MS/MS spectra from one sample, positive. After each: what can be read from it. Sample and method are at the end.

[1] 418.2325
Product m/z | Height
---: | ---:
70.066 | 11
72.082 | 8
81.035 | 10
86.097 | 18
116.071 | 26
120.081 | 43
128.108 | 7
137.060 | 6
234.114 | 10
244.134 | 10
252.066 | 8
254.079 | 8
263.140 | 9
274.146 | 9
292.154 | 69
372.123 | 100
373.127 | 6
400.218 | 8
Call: Small ions: 128.108 C7H14NO+, 120.081 C8H10N+, 116.071 C5H10NO2+, 86.097 C5H12N+, 70.066 C4H8N+. No formula scored well. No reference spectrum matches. It comes off at 623 s.

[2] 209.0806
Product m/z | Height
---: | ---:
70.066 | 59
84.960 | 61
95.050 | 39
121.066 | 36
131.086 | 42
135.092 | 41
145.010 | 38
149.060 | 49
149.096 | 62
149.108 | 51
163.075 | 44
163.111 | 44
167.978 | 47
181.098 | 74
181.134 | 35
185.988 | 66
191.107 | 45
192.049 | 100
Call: Losses from the precursor: CH2O2 to 163.075, C2H4O2 to 149.060. Small ions: 149.096 C10H13O+, 135.092 C8H11N2+, 131.086 C10H11+, 121.066 C8H9O+, 95.050 C6H7O+, 70.066 C4H8N+. No formula scored well. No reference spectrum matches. It comes off at 620 s.

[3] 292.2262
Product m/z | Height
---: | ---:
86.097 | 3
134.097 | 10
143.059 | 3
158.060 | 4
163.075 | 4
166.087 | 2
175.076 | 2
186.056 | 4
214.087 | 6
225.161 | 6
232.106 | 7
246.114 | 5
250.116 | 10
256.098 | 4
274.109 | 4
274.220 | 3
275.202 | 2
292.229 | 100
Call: Losses from the precursor: NH3 to 275.202. Small ions: 134.097 C9H12N+, 86.097 C5H12N+. No formula scored well. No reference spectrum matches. It comes off at 619 s.

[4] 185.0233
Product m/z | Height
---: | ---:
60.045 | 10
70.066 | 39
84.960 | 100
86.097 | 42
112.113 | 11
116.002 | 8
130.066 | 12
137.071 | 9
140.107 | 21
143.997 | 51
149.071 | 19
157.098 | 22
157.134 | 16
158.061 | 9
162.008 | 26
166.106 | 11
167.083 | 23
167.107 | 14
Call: No formula scored well. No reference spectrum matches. It comes off at 622 s.

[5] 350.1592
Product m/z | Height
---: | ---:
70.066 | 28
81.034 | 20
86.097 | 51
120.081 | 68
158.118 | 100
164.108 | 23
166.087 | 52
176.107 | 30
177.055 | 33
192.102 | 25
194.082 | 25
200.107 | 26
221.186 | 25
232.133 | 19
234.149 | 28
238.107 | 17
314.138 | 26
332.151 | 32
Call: Losses from the precursor: H2O to 332.151. Small ions: 164.108 C10H14NO+, 158.118 C8H16NO2+, 120.081 C8H10N+, 86.097 C5H12N+, 81.034 C5H5O+, 70.066 C4H8N+. No formula scored well. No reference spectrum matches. It comes off at 615 s.

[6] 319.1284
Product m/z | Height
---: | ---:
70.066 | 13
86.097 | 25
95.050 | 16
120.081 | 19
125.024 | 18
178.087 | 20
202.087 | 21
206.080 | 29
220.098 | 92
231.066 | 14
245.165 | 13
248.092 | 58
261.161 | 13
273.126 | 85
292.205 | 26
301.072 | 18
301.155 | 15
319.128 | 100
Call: Small ions: 125.024 C6H5O3+, 120.081 C8H10N+, 95.050 C6H7O+, 86.097 C5H12N+, 70.066 C4H8N+. No formula scored well. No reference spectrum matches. It comes off at 610 s.

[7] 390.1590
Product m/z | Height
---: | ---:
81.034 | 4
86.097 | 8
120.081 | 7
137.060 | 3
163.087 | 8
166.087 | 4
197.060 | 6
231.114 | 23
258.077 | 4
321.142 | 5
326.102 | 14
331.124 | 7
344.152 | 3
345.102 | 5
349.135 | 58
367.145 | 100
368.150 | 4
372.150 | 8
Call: Small ions: 120.081 C8H10N+, 86.097 C5H12N+. No formula scored well. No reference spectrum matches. It comes off at 612 s.

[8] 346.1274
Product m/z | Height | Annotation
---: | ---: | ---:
70.066 | 19 | C4H8N+
86.097 | 27 | C5H12N+
120.081 | 26 | C8H10N+
125.024 | 23 | C6H5O3+
154.087 | 50 | C8H12NO2+
158.119 | 20 | 
220.098 | 36 | C12H14NO3+
230.118 | 18 | C14H16NO2+
231.151 | 33 | 
258.113 | 23 | C15H16NO3+ loss of C3H4O3
259.144 | 76 | 
286.109 | 27 | C16H16NO4+ loss of C2H4O2
300.125 | 50 | C17H18NO4+ loss of CH2O2
318.124 | 69 | 
328.083 | 18 | 
328.120 | 22 | C18H18NO5+ loss of H2O
328.189 | 58 | 
346.127 | 100 | precursor
Call: Tentative composition C18H20NO6+. Another ion of the same compound would help confirm this. It comes off at 605 s.

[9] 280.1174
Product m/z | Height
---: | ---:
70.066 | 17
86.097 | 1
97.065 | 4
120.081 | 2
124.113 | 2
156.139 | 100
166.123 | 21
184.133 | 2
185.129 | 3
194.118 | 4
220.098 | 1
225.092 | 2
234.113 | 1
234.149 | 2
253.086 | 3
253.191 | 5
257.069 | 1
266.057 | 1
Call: Ion C14H18NO5+, likely [M+H]+ of C14H17NO5; structure open. It comes off at 600 s.

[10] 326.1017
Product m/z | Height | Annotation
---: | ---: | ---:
69.071 | 7 | C5H9+
81.071 | 7 | C6H9+
86.097 | 7 | 
95.049 | 4 | 
95.086 | 7 | 
109.102 | 4 | 
121.029 | 5 | C7H5O2+
127.076 | 12 | 
170.060 | 8 | C11H8NO+
196.116 | 4 | 
228.126 | 9 | 
252.102 | 9 | C16H14NO2+ loss of C2H2O3
253.075 | 4 | 
259.061 | 5 | C14H11O5+ loss of C4H5N
280.098 | 100 | C17H14NO3+ loss of CH2O2
281.107 | 5 | 
281.150 | 4 | 
326.102 | 17 | precursor
Call: Ion C18H16NO5+, likely [M+H]+ of C18H15NO5; structure open. It comes off at 612 s.

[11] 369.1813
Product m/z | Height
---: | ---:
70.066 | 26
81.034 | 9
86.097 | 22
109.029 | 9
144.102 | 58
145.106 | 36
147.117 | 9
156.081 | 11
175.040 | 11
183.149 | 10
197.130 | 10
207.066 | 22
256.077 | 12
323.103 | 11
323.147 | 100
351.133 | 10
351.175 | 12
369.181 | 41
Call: Small ions: 156.081 C11H10N+, 147.117 C11H15+, 144.102 C7H14NO2+, 109.029 C6H5O2+, 86.097 C5H12N+, 81.034 C5H5O+. No formula scored well. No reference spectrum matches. It comes off at 604 s.

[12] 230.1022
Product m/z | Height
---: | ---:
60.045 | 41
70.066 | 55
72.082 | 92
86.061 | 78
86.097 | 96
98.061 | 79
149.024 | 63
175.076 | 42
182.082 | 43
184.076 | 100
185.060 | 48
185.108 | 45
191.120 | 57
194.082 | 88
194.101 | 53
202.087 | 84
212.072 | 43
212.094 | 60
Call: Losses from the precursor: H2O to 212.094, 2 H2O to 194.082, C5H8O4 to 98.061. Small ions: 98.061 C5H8NO+, 86.061 C4H8NO+, 70.066 C4H8N+, 60.045 C2H6NO+. No formula scored well. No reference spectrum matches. It comes off at 620 s.

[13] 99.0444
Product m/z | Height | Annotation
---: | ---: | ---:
53.039 | 30 | C4H5+ loss of CH2O2
55.019 | 4 | C3H3O+ loss of C2H4O
55.055 | 7 | C4H7+ loss of CO2
56.050 | 10 | 
56.966 | 4 | 
57.034 | 10 | C3H5O+ loss of C2H2O
57.046 | 3 | 
69.034 | 4 | C4H5O+ loss of CH2O
71.050 | 41 | C4H7O+ loss of CO
71.069 | 6 | 
79.055 | 6 | 
80.974 | 3 | 
81.034 | 8 | C5H5O+ loss of H2O
81.071 | 8 | 
82.030 | 5 | 
82.066 | 6 | 
83.014 | 3 | C4H3O2+ loss of CH4
99.045 | 100 | precursor
Call: Ion C5H7O2+, likely [M+H]+ of C5H6O2; structure open. It comes off at 623 s.
Structure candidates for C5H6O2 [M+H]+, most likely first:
0.04 3,3-dimethylcyclopropane-1,2-dione, CC1(C)C(=O)C1=O
0.04 1-(3-methyloxiren-2-yl)ethanone, CC(=O)C1=C(C)O1
0.04 CC1C=CC(=O)O1
0.88 not listed

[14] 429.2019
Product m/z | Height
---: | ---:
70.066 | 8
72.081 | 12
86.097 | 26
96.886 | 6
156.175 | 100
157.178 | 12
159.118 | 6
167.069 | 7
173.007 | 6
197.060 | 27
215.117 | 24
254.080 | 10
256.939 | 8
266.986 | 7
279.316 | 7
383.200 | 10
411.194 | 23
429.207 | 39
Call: Losses from the precursor: H2O to 411.194. Small ions: 159.118 C12H15+, 156.175 C10H22N+, 86.097 C5H12N+, 72.081 C4H10N+, 70.066 C4H8N+. No formula scored well. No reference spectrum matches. It comes off at 618 s.

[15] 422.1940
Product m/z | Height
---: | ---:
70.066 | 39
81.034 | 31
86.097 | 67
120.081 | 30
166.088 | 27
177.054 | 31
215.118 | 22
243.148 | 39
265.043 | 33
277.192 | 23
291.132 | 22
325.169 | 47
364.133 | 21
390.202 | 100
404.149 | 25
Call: Small ions: 120.081 C8H10N+, 86.097 C5H12N+, 81.034 C5H5O+, 70.066 C4H8N+. No formula scored well. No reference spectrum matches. It comes off at 615 s.

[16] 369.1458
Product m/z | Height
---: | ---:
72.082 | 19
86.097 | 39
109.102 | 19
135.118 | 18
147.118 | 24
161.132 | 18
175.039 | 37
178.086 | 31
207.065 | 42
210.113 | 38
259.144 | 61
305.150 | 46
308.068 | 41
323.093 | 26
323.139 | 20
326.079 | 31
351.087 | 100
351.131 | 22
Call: Small ions: 147.118 C11H15+, 135.118 C10H15+, 109.102 C8H13+, 86.097 C5H12N+. No formula scored well. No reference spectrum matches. It comes off at 616 s.

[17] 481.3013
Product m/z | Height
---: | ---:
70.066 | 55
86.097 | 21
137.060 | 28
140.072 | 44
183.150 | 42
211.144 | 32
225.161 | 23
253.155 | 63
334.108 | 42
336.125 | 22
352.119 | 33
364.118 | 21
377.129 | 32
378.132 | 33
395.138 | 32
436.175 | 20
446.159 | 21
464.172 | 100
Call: Small ions: 140.072 C7H10NO2+, 86.097 C5H12N+, 70.066 C4H8N+. No formula scored well. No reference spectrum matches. It comes off at 610 s.

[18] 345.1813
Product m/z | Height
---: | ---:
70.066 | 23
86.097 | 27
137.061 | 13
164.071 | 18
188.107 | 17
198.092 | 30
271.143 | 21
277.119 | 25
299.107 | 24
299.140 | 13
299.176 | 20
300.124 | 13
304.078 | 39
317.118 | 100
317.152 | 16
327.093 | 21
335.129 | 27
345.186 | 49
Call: Tentative composition C19H25N2O4+. The call may need more than this one scan. It comes off at 612 s.

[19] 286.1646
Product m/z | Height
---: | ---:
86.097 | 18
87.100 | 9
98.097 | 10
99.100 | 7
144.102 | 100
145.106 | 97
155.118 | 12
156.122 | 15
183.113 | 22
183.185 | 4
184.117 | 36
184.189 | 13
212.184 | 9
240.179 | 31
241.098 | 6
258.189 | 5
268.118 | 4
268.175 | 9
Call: Small ions: 155.118 C8H15N2O+, 144.102 C7H14NO2+, 98.097 C6H12N+, 86.097 C5H12N+. No formula scored well. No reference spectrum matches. It comes off at 623 s.

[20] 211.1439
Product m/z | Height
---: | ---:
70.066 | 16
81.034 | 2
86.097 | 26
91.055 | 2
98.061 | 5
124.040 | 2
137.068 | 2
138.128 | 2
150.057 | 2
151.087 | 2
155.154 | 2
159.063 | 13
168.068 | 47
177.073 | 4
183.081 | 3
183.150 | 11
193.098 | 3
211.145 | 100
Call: The ion is C11H19N2O2+. It comes off at 609 s.

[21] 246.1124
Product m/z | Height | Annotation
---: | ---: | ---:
70.066 | 79 | C4H8N+
71.069 | 28 | 
120.081 | 63 | C8H10N+
121.085 | 47 | 
161.060 | 33 | C10H9O2+ loss of C4H7NO
176.973 | 18 | 
186.092 | 21 | C12H12NO+ loss of C2H4O2
200.071 | 21 | C12H10NO2+ loss of C2H6O
200.108 | 22 | C13H14NO+ loss of CH2O2
203.095 | 12 | C12H13NO2+•
204.102 | 24 | C12H14NO2+ loss of C2H2O
218.082 | 17 | C12H12NO3+ loss of C2H4
218.118 | 13 | C13H16NO2+ loss of CO
218.138 | 16 | 
228.066 | 65 | 
228.103 | 19 | C14H14NO2+ loss of H2O
229.098 | 100 | 
231.109 | 18 | 
Call: The ion is C14H16NO3+. It comes off at 607 s.

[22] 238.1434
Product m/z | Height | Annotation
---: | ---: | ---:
89.060 | 15 | 
124.076 | 14 | C7H10NO+
142.051 | 19 | C6H8NO3+ loss of C7H12
150.092 | 14 | C9H12NO+ loss of C4H8O2
152.071 | 13 | C8H10NO2+ loss of C5H10O
160.053 | 38 | C10H8O2+•
178.087 | 30 | C10H12NO2+ loss of C3H8O
182.082 | 39 | C9H12NO3+ loss of C4H8
192.066 | 15 | 
192.103 | 43 | C11H14NO2+ loss of C2H6O
192.139 | 91 | C12H18NO+ loss of CH2O2
195.073 | 59 | 
195.113 | 17 | 
197.130 | 22 | 
204.078 | 18 | 
220.097 | 17 | 
220.134 | 100 | C13H18NO2+ loss of H2O
238.142 | 42 | 
Call: Ion C13H20NO3+, likely [M+H]+ of C13H19NO3; structure open. It comes off at 608 s.

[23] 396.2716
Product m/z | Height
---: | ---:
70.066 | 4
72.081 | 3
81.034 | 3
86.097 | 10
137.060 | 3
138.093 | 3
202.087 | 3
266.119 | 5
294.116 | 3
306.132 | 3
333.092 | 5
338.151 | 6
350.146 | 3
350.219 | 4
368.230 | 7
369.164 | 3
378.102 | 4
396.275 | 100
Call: Small ions: 86.097 C5H12N+, 81.034 C5H5O+, 72.081 C4H10N+, 70.066 C4H8N+. No formula scored well. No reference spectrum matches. It comes off at 611 s.

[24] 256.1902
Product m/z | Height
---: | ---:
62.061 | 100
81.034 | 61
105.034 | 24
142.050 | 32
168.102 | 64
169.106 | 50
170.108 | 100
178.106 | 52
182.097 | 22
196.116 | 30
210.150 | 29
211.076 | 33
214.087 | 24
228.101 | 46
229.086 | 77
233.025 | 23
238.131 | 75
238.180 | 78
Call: Tentative composition C14H26NO3+. It comes off at 608 s.

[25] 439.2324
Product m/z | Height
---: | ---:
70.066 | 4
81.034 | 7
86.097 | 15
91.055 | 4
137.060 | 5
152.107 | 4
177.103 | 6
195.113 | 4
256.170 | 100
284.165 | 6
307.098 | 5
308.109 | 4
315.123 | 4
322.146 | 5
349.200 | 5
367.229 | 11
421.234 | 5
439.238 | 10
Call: Small ions: 86.097 C5H12N+, 81.034 C5H5O+. No formula scored well. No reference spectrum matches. It comes off at 608 s.

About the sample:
Source given for the study: cereal vinegar sediment (food)
Mass spectrometer: Q Exactive HF-X
This injection: extract: 80% methanol; material: cereal vinegar sediment; method: positive mode, HSS T3, Q Exactive HF-X
Data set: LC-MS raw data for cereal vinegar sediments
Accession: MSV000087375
